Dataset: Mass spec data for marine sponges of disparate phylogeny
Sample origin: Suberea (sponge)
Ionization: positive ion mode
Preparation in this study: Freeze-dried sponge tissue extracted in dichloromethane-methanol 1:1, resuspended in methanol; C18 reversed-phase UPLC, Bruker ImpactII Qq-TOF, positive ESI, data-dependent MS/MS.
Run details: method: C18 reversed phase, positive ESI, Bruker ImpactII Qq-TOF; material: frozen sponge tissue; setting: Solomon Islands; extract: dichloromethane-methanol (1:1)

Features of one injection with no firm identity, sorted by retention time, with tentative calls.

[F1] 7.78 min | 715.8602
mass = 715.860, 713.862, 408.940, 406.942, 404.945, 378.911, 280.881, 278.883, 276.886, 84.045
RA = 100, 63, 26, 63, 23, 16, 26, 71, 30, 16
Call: Fragments with one fitting formula: 84.045 C4H6NO+. No confident formula. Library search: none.

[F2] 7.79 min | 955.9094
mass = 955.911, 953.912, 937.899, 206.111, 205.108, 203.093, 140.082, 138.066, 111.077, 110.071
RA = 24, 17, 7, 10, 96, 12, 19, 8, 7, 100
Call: Fragments with one fitting formula: 140.082 C6H10N3O+, 138.066 C6H8N3O+, 110.071 C5H8N3+. No confident formula. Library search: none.

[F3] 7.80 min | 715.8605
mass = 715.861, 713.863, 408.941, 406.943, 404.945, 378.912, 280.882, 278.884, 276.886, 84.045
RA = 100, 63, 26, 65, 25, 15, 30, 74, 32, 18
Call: Fragments with one fitting formula: 84.045 C4H6NO+. No confident formula. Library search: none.

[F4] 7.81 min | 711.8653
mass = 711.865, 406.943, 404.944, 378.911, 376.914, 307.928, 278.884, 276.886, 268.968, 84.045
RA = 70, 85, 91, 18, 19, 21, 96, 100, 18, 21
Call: Fragments with one fitting formula: 84.045 C4H6NO+. No confident formula. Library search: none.

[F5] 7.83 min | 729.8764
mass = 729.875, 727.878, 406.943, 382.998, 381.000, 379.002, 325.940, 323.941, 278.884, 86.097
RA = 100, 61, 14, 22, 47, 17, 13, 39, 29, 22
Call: Fragments with one fitting formula: 86.097 C5H12N+. No confident formula. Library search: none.

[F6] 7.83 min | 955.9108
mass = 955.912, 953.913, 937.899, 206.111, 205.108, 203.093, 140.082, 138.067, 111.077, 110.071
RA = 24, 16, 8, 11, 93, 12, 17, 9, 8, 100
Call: Fragments with one fitting formula: 140.082 C6H10N3O+, 138.067 C6H8N3O+, 110.071 C5H8N3+. No confident formula. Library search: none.

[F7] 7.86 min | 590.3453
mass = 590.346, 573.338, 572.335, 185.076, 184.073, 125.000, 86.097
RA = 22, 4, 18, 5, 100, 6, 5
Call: Tentative composition C29H53NO9P+.
Fragment ions: 86.097: C5H12N+; 125.000: C2H6O4P+; 184.073: C5H15NO4P+; 572.335: C29H51NO8P+ (H2O lost); 590.346: precursor

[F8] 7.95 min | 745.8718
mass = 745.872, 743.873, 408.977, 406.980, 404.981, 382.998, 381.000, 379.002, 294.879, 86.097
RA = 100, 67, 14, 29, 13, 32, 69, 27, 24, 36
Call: Fragments with one fitting formula: 86.097 C5H12N+. No confident formula. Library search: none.

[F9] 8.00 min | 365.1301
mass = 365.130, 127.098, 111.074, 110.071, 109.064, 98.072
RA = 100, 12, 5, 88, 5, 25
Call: Fragments with one fitting formula: 127.098 C5H11N4+, 110.071 C5H8N3+, 98.072 C4H8N3+. Tentative formulas, best first: C12H21N4O9+ 0.16. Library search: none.

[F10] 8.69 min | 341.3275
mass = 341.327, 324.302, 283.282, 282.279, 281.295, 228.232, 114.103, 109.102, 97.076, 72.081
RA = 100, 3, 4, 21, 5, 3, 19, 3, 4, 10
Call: C19H41N4O+; most likely C19H40N4O as [M+H]+. No structure assigned. Likely class: Carboximidic acids and derivatives. Confidence 0.96.
Ranked candidates for C19H40N4O [M+H]+: N-[4-(diaminomethylideneamino)butyl]tetradecanamide, CCCCCCCCCCCCCC(=O)NCCCCN=C(N)N (0.21); not listed (0.79)
Fragment ions: 72.081: C4H10N+; 97.076: C5H9N2+; 109.102: C8H13+; 114.103: C5H12N3+; 281.295: C18H37N2+ (CH4N2O lost); 282.279: C18H36NO+ (CH5N3 lost); 324.302: C19H38N3O+ (NH3 lost); 341.327: precursor

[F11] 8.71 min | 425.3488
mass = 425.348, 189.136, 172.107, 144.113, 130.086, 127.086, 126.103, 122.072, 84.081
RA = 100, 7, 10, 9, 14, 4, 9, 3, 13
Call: C23H45N4O3+; most likely C23H44N4O3 as [M+H]+. No structure assigned. Likely class: Carboxylic acids and derivatives. Confidence 0.76.
Fragment ions: 84.081: C5H10N+; 122.072: C6H8N3+; 126.103: C6H12N3+; 127.086: C6H11N2O+; 130.086: C6H12NO2+; 144.113: C6H14N3O+; 189.136: C7H17N4O2+; 425.348: precursor

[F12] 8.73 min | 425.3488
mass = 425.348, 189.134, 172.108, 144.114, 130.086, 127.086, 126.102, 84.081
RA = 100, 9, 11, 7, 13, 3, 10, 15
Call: C23H45N4O3+; most likely C23H44N4O3 as [M+H]+. No structure assigned. Likely class: Carboxylic acids and derivatives. Confidence 0.76.
Fragment ions: 84.081: C5H10N+; 126.102: C6H12N3+; 127.086: C6H11N2O+; 130.086: C6H12NO2+; 144.114: C6H14N3O+; 172.108: C7H14N3O2+; 189.134: C7H17N4O2+; 425.348: precursor

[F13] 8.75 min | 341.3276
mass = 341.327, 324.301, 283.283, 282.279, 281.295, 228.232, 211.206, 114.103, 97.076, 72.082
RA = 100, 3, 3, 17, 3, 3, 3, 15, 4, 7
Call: C19H41N4O+; most likely C19H40N4O as [M+H]+. No structure assigned. Likely class: Carboximidic acids and derivatives. Confidence 0.96.
Ranked candidates for C19H40N4O [M+H]+: N-[4-(diaminomethylideneamino)butyl]tetradecanamide, CCCCCCCCCCCCCC(=O)NCCCCN=C(N)N (0.30); not listed (0.70)
Fragment ions: 72.082: C4H10N+; 97.076: C5H9N2+; 114.103: C5H12N3+; 211.206: C14H27O+ (C5H14N4 lost); 228.232: C14H30NO+ (C5H11N3 lost); 324.301: C19H38N3O+ (NH3 lost); 341.327: precursor

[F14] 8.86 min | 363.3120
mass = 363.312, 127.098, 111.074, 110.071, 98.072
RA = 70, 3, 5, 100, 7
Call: Tentative composition C21H39N4O+. Confidence 0.55.
Ranked candidates for C21H38N4O [M+H]+: CCCCCCC=CCCCCCCCC(=O)NCCc1cnc(N)[nH]1 (in silico) (0.12); not listed (0.88)
Fragment ions: 98.072: C4H8N3+; 110.071: C5H8N3+; 363.312: precursor

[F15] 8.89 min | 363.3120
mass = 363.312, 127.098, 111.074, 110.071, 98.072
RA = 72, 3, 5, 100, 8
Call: Tentative composition C21H39N4O+. Confidence 0.55.
Ranked candidates for C21H38N4O [M+H]+: CCCCCCC=CCCCCCCCC(=O)NCCc1cnc(N)[nH]1 (in silico) (0.12); not listed (0.88)
Fragment ions: 98.072: C4H8N3+; 110.071: C5H8N3+; 363.312: precursor

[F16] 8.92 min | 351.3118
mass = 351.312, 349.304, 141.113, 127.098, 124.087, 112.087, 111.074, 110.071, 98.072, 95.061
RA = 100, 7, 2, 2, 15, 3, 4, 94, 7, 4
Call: Tentative composition C20H39N4O+. Confidence 0.70.
Fragment ions: 95.061: C5H7N2+; 98.072: C4H8N3+; 110.071: C5H8N3+; 124.087: C6H10N3+; 351.312: precursor

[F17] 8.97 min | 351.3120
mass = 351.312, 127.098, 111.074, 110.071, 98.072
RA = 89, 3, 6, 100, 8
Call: Tentative composition C20H39N4O+. Confidence 0.70.
Fragment ions: 98.072: C4H8N3+; 110.071: C5H8N3+

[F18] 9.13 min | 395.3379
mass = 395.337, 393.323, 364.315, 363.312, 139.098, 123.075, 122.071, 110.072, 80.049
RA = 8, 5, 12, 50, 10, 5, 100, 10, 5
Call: Tentative composition C22H43N4O2+. Another ion of the same compound would help confirm this. Confidence 0.85.
Fragment ions: 80.049: C5H6N+; 110.072: C5H8N3+; 122.071: C6H8N3+; 139.098: C6H11N4+; 363.312: C21H39N4O+ (CH4O lost); 395.337: precursor

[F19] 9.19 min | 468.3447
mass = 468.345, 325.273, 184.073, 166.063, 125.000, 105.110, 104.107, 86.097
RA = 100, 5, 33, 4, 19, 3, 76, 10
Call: Probably LPC O-15:0, C23H50NO6P, as [M+H]+. Confidence 0.81.
Fragment ions: 86.097: C5H12N+; 104.107: C5H14NO+; 125.000: C2H6O4P+; 166.063: C5H13NO3P+; 184.073: C5H15NO4P+; 325.273: C20H37O3+ (C3H14NO3P lost); 468.345: precursor

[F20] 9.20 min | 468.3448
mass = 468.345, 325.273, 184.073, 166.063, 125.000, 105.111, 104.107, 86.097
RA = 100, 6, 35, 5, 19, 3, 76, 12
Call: Probably LPC O-15:0, C23H50NO6P, as [M+H]+. Confidence 0.81.
Fragment ions: 86.097: C5H12N+; 104.107: C5H14NO+; 125.000: C2H6O4P+; 166.063: C5H13NO3P+; 184.073: C5H15NO4P+; 325.273: C20H37O3+ (C3H14NO3P lost); 468.345: precursor

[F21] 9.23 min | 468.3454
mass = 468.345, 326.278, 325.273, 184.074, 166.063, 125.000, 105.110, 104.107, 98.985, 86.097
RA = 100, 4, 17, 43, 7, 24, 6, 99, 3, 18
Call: Probably LPC O-15:0, C23H50NO6P, as [M+H]+. Confidence 0.81.
Fragment ions: 86.097: C5H12N+; 104.107: C5H14NO+; 125.000: C2H6O4P+; 166.063: C5H13NO3P+; 184.074: C5H15NO4P+; 325.273: C20H37O3+ (C3H14NO3P lost); 468.345: precursor

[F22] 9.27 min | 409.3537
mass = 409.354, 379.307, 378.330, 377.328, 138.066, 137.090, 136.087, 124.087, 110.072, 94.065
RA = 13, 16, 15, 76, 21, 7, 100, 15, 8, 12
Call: Tentative composition C23H45N4O2+. Confidence 0.53.
Fragment ions: 94.065: C6H8N+; 110.072: C5H8N3+; 124.087: C6H10N3+; 136.087: C7H10N3+; 138.066: C6H8N3O+; 377.328: C22H41N4O+ (CH4O lost); 379.307: C21H39N4O2+ (C2H6 lost); 409.354: precursor

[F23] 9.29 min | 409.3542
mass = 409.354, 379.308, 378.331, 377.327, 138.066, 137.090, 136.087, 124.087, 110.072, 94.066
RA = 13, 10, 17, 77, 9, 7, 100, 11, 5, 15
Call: Tentative composition C23H45N4O2+. Confidence 0.53.
Fragment ions: 94.066: C6H8N+; 110.072: C5H8N3+; 124.087: C6H10N3+; 136.087: C7H10N3+; 138.066: C6H8N3O+; 377.327: C22H41N4O+ (CH4O lost); 379.308: C21H39N4O2+ (C2H6 lost); 409.354: precursor

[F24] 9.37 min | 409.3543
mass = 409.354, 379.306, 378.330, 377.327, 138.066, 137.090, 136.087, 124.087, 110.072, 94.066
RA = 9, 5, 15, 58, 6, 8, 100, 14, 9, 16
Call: Tentative composition C23H45N4O2+. Confidence 0.53.
Fragment ions: 94.066: C6H8N+; 110.072: C5H8N3+; 124.087: C6H10N3+; 136.087: C7H10N3+; 138.066: C6H8N3O+; 377.327: C22H41N4O+ (CH4O lost); 409.354: precursor

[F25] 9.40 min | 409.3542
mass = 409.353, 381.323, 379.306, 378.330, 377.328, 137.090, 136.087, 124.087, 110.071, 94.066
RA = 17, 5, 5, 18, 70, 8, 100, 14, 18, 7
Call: Tentative composition C23H45N4O2+. Confidence 0.53.
Fragment ions: 94.066: C6H8N+; 110.071: C5H8N3+; 124.087: C6H10N3+; 136.087: C7H10N3+; 377.328: C22H41N4O+ (CH4O lost); 381.323: C21H41N4O2+ (C2H4 lost); 409.353: precursor

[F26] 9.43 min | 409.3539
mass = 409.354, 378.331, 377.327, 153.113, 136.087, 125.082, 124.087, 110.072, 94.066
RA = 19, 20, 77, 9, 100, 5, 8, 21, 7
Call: Tentative composition C23H45N4O2+. Confidence 0.53.
Fragment ions: 94.066: C6H8N+; 110.072: C5H8N3+; 124.087: C6H10N3+; 125.082: C5H9N4+; 136.087: C7H10N3+; 153.113: C7H13N4+; 377.327: C22H41N4O+ (CH4O lost); 409.354: precursor

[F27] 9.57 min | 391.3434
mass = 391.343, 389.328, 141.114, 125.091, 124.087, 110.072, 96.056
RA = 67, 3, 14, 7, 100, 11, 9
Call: Tentative composition C23H43N4O+. Confidence 0.65.
Ranked candidates for C23H42N4O [M+H]+: CCCCCCC=CCCCCCCCCC(=O)NCCCc1cnc(N)[nH]1 (in silico) (0.14); not listed (0.86)
Fragment ions: 96.056: C4H6N3+; 110.072: C5H8N3+; 124.087: C6H10N3+; 141.114: C6H13N4+; 391.343: precursor

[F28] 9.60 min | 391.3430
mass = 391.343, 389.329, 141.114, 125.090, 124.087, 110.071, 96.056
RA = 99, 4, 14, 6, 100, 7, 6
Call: Tentative composition C23H43N4O+. Confidence 0.65.
Ranked candidates for C23H42N4O [M+H]+: CCCCCCC=CCCCCCCCCC(=O)NCCCc1cnc(N)[nH]1 (in silico) (0.14); not listed (0.86)
Fragment ions: 96.056: C4H6N3+; 110.071: C5H8N3+; 124.087: C6H10N3+; 141.114: C6H13N4+; 391.343: precursor

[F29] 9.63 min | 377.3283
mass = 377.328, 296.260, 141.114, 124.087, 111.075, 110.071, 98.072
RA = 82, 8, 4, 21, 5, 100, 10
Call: Fragments with one fitting formula: 124.087 C6H10N3+, 110.071 C5H8N3+, 98.072 C4H8N3+. Tentative formulas, best first: C22H41N4O+ 0.41. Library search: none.

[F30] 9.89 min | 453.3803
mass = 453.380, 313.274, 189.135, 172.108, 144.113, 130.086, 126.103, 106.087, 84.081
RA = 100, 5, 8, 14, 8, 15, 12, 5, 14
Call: A weak lead: FA 18:1 amide of homoarginine, C25H48N4O3, [M+H]+. Confidence 0.64.
Fragment ions: 84.081: C5H10N+; 106.087: C4H12NO2+; 126.103: C6H12N3+; 130.086: C6H12NO2+; 144.113: C6H14N3O+; 172.108: C7H14N3O2+; 189.135: C7H17N4O2+; 313.274: C19H37O3+ (C6H12N4 lost); 453.380: precursor

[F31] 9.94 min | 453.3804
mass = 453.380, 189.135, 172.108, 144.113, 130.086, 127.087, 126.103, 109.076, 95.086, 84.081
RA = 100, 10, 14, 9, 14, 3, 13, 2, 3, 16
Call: A weak lead: FA 18:1 amide of homoarginine, C25H48N4O3, [M+H]+. Confidence 0.65.
Fragment ions: 84.081: C5H10N+; 95.086: C7H11+; 109.076: C6H9N2+; 126.103: C6H12N3+; 127.087: C6H11N2O+; 130.086: C6H12NO2+; 144.113: C6H14N3O+; 172.108: C7H14N3O2+; 189.135: C7H17N4O2+; 453.380: precursor

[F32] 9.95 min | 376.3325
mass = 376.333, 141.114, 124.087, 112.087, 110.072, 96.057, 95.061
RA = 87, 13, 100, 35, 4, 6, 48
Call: A weak lead: FA 18:1 amide of histamine, C23H41N3O, [M+H]+. Confidence 0.65.
Fragment ions: 95.061: C5H7N2+; 110.072: C5H8N3+; 112.087: C5H10N3+; 124.087: C6H10N3+; 376.333: precursor

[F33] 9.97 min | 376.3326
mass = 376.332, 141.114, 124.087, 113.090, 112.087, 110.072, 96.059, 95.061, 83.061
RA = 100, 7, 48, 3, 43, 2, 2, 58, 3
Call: A weak lead: FA 18:1 amide of histamine, C23H41N3O, [M+H]+. Confidence 0.65.
Fragment ions: 83.061: C4H7N2+; 95.061: C5H7N2+; 112.087: C5H10N3+; 124.087: C6H10N3+; 376.332: precursor

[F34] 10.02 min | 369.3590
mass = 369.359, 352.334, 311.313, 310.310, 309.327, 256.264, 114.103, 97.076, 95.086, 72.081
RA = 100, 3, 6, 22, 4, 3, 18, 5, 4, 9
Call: C21H45N4O+; most likely C21H44N4O as [M+H]+. No structure assigned. Likely class: Carboximidic acids and derivatives. Confidence 0.97.
Ranked candidates for C21H44N4O [M+H]+: N-[4-(diaminomethylideneamino)butyl]hexadecanamide, CCCCCCCCCCCCCCCC(=O)NCCCCN=C(N)N (0.18); not listed (0.82)
Fragment ions: 72.081: C4H10N+; 95.086: C7H11+; 97.076: C5H9N2+; 114.103: C5H12N3+; 256.264: C16H34NO+ (C5H11N3 lost); 309.327: C20H41N2+ (CH4N2O lost); 310.310: C20H40NO+ (CH5N3 lost); 352.334: C21H42N3O+ (NH3 lost); 369.359: precursor
